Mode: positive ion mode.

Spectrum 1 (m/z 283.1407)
{283.1414|90% [C15H20N2NaO2+ precursor] 242.1377|16% 241.1311|100% [C13H18N2NaO+ (loss of C2H2O)] 236.9598|4% 166.1048|3% 92.1174|5% 84.9610|6% 79.9939|3% 58.9670|3% 55.9421|2%}
Interpretation: C15H20N2NaO2+; most likely C15H20N2O2 as [M+Na]+. No structure assigned. Likely class: Indoles and derivatives. Another ion of the same compound would help confirm this. Confidence 0.87. Elutes at 3.3 min.

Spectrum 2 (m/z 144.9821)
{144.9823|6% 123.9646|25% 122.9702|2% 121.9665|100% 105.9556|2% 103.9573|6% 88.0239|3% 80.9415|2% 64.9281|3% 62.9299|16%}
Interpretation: Reads as inorganic or metal-containing ion. Confidence 0.80. Elutes at 4.2 min.

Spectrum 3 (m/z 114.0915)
{114.0917|100% [C6H12NO+ precursor] 96.0813|6% [C6H10N+ (loss of H2O)] 80.0350|6% 79.0556|5% [C6H7+ (loss of H2O + NH3)] 74.0972|14% 72.0815|7% [C4H10N+ (loss of C2H2O)] 71.0299|19% 70.0663|2% [C4H8N+ (loss of C2H4O)] 69.0713|5% [C5H9+ (loss of CH3NO)] 69.0461|3%}
Interpretation: C6H12NO+; most likely C6H11NO as [M+H]+. No structure assigned. Confidence 0.97. Elutes at 4.8 min.
Ranked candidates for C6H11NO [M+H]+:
0.39 Caprolactam, OC1=NCCCCC1
0.03 azepan-4-one, O=C1CCCNCC1
0.03 2-Acetylpyrrolidine, CC(=O)C1CCCN1
0.55 something else

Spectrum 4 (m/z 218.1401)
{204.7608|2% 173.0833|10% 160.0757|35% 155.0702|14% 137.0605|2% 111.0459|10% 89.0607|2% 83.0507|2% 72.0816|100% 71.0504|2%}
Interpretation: Precursor loses C6H10O4 to 72.0816. By mass alone: 72.0816 C4H10N+. Formula: undetermined. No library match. Elutes at 3.3 min.

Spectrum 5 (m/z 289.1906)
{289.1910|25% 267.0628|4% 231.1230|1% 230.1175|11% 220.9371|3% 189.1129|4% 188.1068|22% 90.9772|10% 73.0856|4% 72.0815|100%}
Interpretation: Precursor loses C3H9N to 230.1175. Ranked ion formulas (unconfirmed): C17H25N2O2+ 0.63. The first would be C17H24N2O2 as [M+H]+. If C17H25N2O2+: fragment formulas: 230.1175 C14H16NO2+, 188.1068 C12H14NO+, 72.0815 C4H10N+. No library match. Elutes at 5.5 min.

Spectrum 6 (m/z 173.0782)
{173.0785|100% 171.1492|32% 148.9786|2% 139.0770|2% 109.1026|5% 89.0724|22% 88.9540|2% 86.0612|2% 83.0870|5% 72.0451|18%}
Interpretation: Tentative composition C6H14NaO4+. The call may need more than this one scan. Elutes at 3.4 min.

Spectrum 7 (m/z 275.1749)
{275.1761|24% 273.1692|3% 244.8510|2% 216.1051|7% 170.9588|3% 160.0756|28% [C10H10NO+] 157.0519|2% 152.9496|2% 96.0125|2% 72.0816|100% [C4H10N+]}
Interpretation: C16H23N2O2+; most likely C16H22N2O2 as [M+H]+. No structure assigned. Likely class: Indoles and derivatives. This scan alone may not settle the call. Confidence 0.90. Elutes at 4.6 min.

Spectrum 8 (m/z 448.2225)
{448.2236|23% [C26H30N3O4+ precursor] 389.1567|1% 231.1526|2% 188.0723|2% 173.0806|1% 172.0757|21% [C11H10NO+] 146.0621|5% [C9H8NO+] 73.0853|2% 72.0816|100% [C4H10N+]}
Interpretation: Tentative composition C26H30N3O4+. Confidence 0.66. Elutes at 6.6 min.

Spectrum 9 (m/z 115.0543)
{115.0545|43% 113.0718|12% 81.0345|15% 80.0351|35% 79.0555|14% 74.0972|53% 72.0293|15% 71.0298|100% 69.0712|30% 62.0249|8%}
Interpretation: By mass alone: 79.0555 C6H7+. Formula: undetermined. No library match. Elutes at 3.3 min.

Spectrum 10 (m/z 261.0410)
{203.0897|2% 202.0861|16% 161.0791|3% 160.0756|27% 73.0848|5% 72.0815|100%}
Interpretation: Ranked ion formulas (unconfirmed): C13H10ClN2O2+ 0.19. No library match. Elutes at 3.3 min.

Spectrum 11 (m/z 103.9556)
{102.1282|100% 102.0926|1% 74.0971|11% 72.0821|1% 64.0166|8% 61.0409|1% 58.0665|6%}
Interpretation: Formula: undetermined. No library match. Elutes at 4.3 min.

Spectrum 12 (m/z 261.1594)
{202.0886|6% [C12H12NO2+ (loss of C3H9N)] 163.1198|5% 160.0777|30% [C10H10NO+] 128.1106|5% 90.9771|100% 73.0859|4% 72.0815|87% [C4H10N+]}
Interpretation: C15H21N2O2+; most likely C15H20N2O2 as [M+H]+. No structure assigned. Confidence 0.95. Elutes at 4.4 min.
Ranked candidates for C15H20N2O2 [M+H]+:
0.31 4-AcO-MET, CCN(C)CCc1c[nH]c2cccc(OC(C)=O)c12
0.69 something else

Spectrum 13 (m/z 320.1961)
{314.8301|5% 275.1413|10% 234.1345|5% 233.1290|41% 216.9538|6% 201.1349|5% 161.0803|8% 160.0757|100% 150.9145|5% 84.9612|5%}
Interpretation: Precursor loses C2H7N to 275.1413. Ranked ion formulas (unconfirmed): C17H26N3O3+ 0.58. The first would be C17H25N3O3 as [M+H]+. If C17H26N3O3+: fragment formulas: 275.1413 C15H19N2O3+, 233.1290 C13H17N2O2+, 160.0757 C10H10NO+. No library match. Elutes at 6.3 min.

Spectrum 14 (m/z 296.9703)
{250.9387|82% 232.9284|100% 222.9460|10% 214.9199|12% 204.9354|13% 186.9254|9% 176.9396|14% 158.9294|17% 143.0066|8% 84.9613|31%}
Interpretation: Reads as inorganic or metal-containing ion. Confidence 0.80. Elutes at 6.3 min.

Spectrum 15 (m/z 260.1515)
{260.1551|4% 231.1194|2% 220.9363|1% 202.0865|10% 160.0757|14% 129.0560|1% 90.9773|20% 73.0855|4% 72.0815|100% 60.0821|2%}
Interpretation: By mass alone: 72.0815 C4H10N+. Formula: undetermined. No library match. Elutes at 3.7 min.

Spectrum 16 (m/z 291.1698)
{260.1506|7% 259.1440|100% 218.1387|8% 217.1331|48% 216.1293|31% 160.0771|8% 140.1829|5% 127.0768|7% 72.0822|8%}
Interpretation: Precursor loses CH4O to 259.1440. By mass alone: 127.0768 C7H11O2+, 72.0822 C4H10N+. Formula: undetermined. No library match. Elutes at 3.6 min.

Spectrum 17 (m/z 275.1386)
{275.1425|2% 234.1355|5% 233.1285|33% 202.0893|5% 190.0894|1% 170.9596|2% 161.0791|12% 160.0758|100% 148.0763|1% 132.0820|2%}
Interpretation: Precursor loses C2H2O to 233.1285. Ranked ion formulas (unconfirmed): C15H19N2O3+ 0.85. The first would be C15H18N2O3 as [M+H]+. If C15H19N2O3+: fragment formulas: 233.1285 C13H17N2O2+, 160.0758 C10H10NO+. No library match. Elutes at 6.2 min.

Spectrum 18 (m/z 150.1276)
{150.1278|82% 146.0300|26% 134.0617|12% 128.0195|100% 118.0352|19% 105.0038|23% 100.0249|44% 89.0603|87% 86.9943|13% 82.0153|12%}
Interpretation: Formula: undetermined. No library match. Elutes at 5.7 min.

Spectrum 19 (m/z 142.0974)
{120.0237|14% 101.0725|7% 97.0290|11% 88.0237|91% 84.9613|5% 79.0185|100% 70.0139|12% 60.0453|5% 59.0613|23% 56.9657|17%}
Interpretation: C6H12N3O+; most likely C6H11N3O as [M+H]+. No structure assigned. Some main peaks are unassigned, so the spectrum may be mixed. Elutes at 5.9 min.

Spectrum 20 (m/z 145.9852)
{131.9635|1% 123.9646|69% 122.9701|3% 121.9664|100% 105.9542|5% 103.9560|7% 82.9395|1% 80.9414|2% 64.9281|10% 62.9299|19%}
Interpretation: Reads as inorganic or metal-containing ion. Confidence 0.80. Elutes at 6.1 min.

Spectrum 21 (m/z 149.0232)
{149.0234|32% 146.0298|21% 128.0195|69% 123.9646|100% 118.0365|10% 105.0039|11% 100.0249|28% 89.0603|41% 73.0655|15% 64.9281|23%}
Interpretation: Tentative composition C8H5O3+. The call may need more than this one scan. Some main peaks are unassigned, so the spectrum may be mixed. Elutes at 3.9 min.

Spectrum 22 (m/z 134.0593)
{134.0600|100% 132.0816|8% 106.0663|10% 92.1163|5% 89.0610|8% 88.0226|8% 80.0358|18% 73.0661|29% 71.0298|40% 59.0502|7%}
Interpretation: Tentative composition C8H8NO+. Elutes at 3.4 min.

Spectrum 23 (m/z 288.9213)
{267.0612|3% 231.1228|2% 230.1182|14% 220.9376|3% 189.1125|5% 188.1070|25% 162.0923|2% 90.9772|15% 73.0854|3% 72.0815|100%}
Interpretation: Reads as inorganic or metal-containing ion. This scan alone may not settle the call. Confidence 0.78. Elutes at 5.6 min.

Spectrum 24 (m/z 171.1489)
{171.1492|100% [C9H19N2O+ precursor] 148.9791|4% 148.0199|4% 128.0206|4% 125.0980|5% [C8H13O+ (loss of CH6N2)] 109.1024|4% [C8H13+ (loss of CH6N2O)] 89.0715|59% [C3H9N2O+ (loss of C6H10)] 88.9532|8% 83.0862|11% [C6H11+ (loss of C3H8N2O)] 72.0451|44% [C3H6NO+ (loss of C6H13N)]}
Interpretation: C9H19N2O+; most likely C9H18N2O as [M+H]+. No structure assigned. Confidence 0.90. Elutes at 4.0 min.
Ranked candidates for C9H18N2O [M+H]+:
0.48 3-Cyclohexyl-1,1-dimethylurea, CN(C)C(=O)NC1CCCCC1
0.52 something else

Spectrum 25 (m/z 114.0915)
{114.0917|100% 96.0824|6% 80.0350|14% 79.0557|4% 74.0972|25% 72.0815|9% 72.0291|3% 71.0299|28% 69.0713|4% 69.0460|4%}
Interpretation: C6H12NO+; most likely C6H11NO as [M+H]+. No structure assigned. Elutes at 6.2 min.

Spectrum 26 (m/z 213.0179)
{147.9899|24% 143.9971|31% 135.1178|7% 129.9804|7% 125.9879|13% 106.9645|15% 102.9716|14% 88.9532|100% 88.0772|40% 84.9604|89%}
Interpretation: Formula: undetermined. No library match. Elutes at 4.1 min.

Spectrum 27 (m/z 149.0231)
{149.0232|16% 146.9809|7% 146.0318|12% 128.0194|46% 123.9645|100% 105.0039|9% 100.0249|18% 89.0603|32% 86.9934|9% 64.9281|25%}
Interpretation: Formula: undetermined. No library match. Elutes at 5.3 min.

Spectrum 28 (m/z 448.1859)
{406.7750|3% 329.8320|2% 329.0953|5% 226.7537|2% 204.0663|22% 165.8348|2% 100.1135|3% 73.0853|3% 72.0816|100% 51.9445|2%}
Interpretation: By mass alone: 72.0816 C4H10N+. Ranked ion formulas (unconfirmed): C25H26N3O5+ 0.18. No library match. Elutes at 5.3 min.

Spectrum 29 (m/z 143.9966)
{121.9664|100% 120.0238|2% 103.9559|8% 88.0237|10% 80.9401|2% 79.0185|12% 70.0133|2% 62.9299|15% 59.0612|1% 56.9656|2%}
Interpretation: Reads as inorganic or metal-containing ion. Confidence 0.80. Elutes at 5.3 min.

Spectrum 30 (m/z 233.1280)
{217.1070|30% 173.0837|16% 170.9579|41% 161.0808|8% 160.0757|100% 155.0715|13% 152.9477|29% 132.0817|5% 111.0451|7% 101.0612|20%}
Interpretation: By mass alone: 132.0817 C9H10N+, 101.0612 C5H9O2+. Formula: undetermined. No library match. Elutes at 6.2 min.

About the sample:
Study organism: Law enforcement seizures, Powder
Study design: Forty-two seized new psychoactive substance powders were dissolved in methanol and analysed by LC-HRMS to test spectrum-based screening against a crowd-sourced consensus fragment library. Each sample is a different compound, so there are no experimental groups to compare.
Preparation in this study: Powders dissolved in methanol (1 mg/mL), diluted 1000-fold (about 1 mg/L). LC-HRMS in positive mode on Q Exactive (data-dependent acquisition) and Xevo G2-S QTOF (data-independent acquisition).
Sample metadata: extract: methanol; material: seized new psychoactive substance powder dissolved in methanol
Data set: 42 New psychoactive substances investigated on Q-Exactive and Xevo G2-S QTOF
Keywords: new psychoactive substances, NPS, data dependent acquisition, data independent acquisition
